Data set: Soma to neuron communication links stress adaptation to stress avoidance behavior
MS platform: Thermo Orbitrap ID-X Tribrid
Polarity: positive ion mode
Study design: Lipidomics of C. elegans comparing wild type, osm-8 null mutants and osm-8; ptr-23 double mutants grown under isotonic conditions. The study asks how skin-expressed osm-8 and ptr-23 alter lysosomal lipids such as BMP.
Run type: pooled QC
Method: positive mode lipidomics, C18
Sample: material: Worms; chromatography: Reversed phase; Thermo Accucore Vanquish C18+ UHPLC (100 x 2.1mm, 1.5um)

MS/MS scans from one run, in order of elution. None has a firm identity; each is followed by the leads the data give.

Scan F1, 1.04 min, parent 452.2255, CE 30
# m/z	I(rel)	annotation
84.0806	0.208	C5H10N+
88.1117	0.041	C5H14N+
123.1165	0.062	C9H15+
166.1595	0.197	C11H20N+
298.2014	1.000	C16H28NO4+
299.2019	0.052
452.2218	0.129	C21H35NNaO8+ (precursor)
ID: Tentatively COC(=O)CCC(=O)OCCN1C(C)(C)CC(OC(=O)CCC(=O)OC)CC1(C)C (C21H35NO8, [M+Na]+). (p = 0.52).
Structure candidates for C21H35NO8 [M+Na]+, most likely first: COC(=O)CCC(=O)OCCN1C(C)(C)CC(OC(=O)CCC(=O)OC)CC1(C)C, p=52%; none of these, p=48%

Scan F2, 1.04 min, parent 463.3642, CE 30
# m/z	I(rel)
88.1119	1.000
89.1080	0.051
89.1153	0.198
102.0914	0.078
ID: Ranked ion formulas (unconfirmed): C26H47N4O3+, score 0.65. The first would be C26H46N4O3 as [M+H]+. Under C26H47N4O3+: assigned ions: 102.0914 C5H12NO+, 89.1080 C4H13N2+, 88.1119 C5H14N+. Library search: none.

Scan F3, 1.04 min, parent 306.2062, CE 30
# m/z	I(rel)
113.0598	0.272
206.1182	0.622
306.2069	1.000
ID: Best ion formula, uncertain: C18H28NO3+. This scan alone may not settle the call.

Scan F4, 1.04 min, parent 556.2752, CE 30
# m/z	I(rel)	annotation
81.0696	0.165	C6H9+
88.1117	0.090
133.0854	0.085	C6H13O3+
184.0730	0.109	C9H12O4+•
225.1119	1.000	C12H17O4+
367.9843	0.079
467.2281	0.135	C24H35O9+ (loss of C3H7NO2)
ID: C27H42NO11+; most likely C27H38O11 as [M+NH4]+. No structure assigned. Likely class: Carboxylic acids and derivatives. (p = 0.82).
Structure candidates for C27H38O11 [M+NH4]+, most likely first: C=CC(=O)OCC(CC)(COCCC(=O)OCC(CC)(COC(=O)C=C)COC(=O)C=C)COC(=O)C=C, p=46%; C=CC(=O)OCCC(=O)OCC(CC)(COCC(CC)(COC(=O)C=C)COC(=O)C=C)COC(=O)C=C (in silico), p=4%; none of these, p=50%

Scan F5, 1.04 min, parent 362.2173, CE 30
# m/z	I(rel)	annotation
97.0651	0.793	C6H9O+
97.9664	0.460
99.0442	1.000	C5H7O2+
157.0305	0.485
ID: Best ion formula, uncertain: C17H32NO7+. (p = 0.87).
Structure candidates for C17H28O7 [M+NH4]+, most likely first: [6-oxo-6-(2-prop-2-enoyloxyethoxy)hexyl] 6-hydroxyhexanoate, C=CC(=O)OCCOC(=O)CCCCCOC(=O)CCCCCO, p=34%; none of these, p=66%

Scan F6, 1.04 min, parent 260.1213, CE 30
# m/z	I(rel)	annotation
189.0481	0.056	C10H9N2S+ (loss of C4H9N)
203.0636	1.000	C11H11N2S+ (loss of C3H7N)
203.0862	0.067
260.1232	0.186	C14H18N3S+ (precursor)
ID: Best ion formula, uncertain: C14H18N3S+. (p = 0.53)

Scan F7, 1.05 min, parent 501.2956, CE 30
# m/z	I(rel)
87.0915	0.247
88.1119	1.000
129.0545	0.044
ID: Ranked ion formulas (unconfirmed): C28H41N2O6+, score 0.77. Under C28H41N2O6+: fragments: 129.0545 C6H9O3+, 88.1119 C5H14N+, 87.0915 C4H11N2+. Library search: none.

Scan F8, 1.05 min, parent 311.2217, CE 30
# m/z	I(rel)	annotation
109.1009	0.878	C8H13+
111.1166	0.762	C8H15+
149.0225	1.000
257.2585	0.550
ID: Best ion formula, uncertain: C18H31O4+. (p = 0.74) The spectrum may be mixed.
